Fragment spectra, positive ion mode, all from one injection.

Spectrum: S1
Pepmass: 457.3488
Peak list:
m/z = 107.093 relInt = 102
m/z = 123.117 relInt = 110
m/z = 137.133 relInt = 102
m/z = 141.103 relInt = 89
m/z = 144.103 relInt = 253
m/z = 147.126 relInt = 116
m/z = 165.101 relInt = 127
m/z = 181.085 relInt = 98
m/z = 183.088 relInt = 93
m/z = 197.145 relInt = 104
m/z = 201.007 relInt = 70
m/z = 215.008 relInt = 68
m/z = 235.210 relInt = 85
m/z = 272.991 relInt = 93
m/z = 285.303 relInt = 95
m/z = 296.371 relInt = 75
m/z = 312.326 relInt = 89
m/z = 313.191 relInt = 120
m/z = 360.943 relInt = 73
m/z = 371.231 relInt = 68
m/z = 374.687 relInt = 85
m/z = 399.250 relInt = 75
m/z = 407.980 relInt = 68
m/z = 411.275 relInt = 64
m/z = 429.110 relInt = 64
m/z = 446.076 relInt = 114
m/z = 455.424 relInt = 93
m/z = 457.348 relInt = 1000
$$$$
Low-mass fragments fit 141.103 C7H13N2O+, 137.133 C10H17+, 123.117 C9H15+. Retention time: 8.6 min.

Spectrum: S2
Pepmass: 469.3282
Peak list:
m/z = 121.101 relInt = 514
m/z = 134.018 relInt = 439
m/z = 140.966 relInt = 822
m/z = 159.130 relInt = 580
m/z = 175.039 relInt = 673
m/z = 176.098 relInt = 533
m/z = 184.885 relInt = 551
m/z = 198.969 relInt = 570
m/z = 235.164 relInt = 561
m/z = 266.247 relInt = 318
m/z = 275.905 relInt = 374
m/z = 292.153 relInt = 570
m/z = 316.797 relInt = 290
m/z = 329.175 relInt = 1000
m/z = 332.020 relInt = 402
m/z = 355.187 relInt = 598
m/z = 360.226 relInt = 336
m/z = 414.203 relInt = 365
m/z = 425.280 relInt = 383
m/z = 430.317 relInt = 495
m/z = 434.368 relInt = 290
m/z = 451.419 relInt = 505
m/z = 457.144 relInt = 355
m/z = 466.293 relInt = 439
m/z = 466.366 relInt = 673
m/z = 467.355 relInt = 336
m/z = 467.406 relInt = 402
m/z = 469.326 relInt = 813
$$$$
Neutral losses: C8H13NO5 to 266.247. Low-mass fragments fit 121.101 C9H13+. Retention time: 10.6 min.

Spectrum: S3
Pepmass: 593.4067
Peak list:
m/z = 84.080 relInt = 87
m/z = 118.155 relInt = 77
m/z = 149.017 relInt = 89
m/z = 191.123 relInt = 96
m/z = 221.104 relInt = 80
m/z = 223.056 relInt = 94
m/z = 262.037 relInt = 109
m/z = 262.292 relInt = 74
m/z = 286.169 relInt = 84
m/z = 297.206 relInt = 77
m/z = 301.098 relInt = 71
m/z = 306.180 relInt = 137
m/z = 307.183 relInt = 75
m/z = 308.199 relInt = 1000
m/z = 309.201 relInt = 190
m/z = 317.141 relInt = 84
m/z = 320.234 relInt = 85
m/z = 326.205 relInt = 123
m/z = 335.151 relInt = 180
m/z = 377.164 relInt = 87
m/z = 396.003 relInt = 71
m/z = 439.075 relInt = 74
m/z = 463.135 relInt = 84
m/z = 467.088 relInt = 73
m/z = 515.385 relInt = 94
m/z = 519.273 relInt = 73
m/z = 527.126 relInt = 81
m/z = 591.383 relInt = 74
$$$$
Tentative composition C38H54N2NaO2+. Another ion of the same compound would help confirm this. (p = 0.66). Retention time: 6.6 min.
Fragment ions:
84.080 = C5H10N+
221.104 = C13H14N2Na+
306.180 = C19H25NNaO+
326.205 = C19H29NNaO2+
335.151 = C22H20N2Na+

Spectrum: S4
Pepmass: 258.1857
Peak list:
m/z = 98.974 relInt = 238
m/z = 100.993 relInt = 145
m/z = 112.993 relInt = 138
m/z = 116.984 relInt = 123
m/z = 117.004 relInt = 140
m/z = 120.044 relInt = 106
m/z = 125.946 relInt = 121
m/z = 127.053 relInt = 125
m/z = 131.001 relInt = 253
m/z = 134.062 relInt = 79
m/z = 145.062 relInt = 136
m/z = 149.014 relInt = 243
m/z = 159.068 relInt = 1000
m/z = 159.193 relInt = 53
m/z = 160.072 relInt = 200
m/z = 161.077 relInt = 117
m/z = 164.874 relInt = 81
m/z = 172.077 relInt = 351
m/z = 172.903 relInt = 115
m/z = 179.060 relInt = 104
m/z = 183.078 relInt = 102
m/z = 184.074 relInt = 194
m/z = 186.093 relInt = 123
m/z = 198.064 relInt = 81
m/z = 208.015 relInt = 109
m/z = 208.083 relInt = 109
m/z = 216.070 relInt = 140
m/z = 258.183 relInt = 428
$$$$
C17H24NO+; most likely C17H23NO as [M+H]+. No structure assigned. Some main peaks are unassigned, so the spectrum may be mixed. Retention time: 6.3 min.

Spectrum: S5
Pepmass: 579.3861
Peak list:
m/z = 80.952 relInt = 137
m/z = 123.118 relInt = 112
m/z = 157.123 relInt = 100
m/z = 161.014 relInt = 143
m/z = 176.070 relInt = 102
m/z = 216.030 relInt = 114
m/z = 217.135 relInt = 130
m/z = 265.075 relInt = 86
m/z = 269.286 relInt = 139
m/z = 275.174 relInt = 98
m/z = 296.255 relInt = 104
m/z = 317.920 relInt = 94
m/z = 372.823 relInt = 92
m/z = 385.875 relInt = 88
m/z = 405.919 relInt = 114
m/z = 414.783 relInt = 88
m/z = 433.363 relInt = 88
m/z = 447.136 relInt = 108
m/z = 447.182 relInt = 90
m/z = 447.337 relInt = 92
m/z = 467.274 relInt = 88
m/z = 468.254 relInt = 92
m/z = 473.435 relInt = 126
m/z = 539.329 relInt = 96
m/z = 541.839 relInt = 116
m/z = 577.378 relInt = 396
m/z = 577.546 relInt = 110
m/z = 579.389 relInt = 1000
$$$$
Low-mass fragments fit 123.118 C9H15+. Retention time: 9.5 min.

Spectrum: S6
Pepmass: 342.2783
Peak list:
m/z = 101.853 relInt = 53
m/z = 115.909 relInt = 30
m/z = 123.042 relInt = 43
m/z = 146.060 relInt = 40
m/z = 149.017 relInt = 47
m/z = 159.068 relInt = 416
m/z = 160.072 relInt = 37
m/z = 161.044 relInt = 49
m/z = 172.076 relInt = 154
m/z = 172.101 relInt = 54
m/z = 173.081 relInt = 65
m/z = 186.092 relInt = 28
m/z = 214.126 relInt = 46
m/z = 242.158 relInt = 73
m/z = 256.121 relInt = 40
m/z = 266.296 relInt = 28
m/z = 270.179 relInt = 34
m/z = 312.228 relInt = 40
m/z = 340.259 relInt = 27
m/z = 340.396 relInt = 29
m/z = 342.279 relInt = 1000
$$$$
Tentative composition C23H36NO+. (p = 0.53). Retention time: 8.1 min.
Fragment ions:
146.060 = C9H8NO+
172.076 = C11H10NO+
186.092 = C12H12NO+
342.279 = precursor
Candidates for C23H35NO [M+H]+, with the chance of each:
2-tetradecyl-1H-quinolin-4-one, CCCCCCCCCCCCCCc1cc(=O)c2ccccc2[nH]1 (in silico) 0.14
something else 0.86

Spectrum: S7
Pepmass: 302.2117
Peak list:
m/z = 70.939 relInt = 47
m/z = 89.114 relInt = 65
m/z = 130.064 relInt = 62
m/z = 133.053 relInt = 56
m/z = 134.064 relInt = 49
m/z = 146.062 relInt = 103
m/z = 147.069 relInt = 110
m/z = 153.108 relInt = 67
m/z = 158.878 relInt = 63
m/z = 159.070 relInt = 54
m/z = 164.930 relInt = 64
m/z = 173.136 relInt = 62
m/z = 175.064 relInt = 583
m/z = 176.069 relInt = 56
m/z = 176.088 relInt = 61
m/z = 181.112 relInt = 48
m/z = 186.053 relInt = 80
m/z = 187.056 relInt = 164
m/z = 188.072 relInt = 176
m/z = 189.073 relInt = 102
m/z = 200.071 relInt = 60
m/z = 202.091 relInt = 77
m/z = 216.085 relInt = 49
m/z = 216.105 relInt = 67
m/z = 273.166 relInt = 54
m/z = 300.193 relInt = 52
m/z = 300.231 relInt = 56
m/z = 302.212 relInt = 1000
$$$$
C19H28NO2+; most likely C19H27NO2 as [M+H]+. No structure assigned. Retention time: 8.7 min.

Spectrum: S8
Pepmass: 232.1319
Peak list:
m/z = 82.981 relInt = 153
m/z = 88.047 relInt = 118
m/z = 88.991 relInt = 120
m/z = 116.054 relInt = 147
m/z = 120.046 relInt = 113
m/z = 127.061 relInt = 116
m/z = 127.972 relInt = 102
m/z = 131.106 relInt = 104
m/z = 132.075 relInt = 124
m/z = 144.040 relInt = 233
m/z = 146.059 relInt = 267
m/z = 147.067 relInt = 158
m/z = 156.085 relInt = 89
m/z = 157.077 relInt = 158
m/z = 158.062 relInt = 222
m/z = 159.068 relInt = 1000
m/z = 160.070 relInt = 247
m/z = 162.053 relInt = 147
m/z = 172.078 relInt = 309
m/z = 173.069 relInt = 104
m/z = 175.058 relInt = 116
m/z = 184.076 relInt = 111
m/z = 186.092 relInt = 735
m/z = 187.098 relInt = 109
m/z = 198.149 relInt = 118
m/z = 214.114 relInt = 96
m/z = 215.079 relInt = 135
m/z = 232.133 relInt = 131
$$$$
Tentative composition C14H18NO2+. Retention time: 4.7 min.

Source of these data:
Source given for the study: Homo sapiens
Mass spectrometer: maXis
Preparation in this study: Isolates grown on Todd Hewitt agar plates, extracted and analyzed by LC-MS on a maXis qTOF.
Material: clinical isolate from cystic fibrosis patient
Medium: Todd Hewitt agar
Data set: CF Strains Todd Hewitt Agar
Keywords: Cystic fibrosis, bacterial isolates
Repository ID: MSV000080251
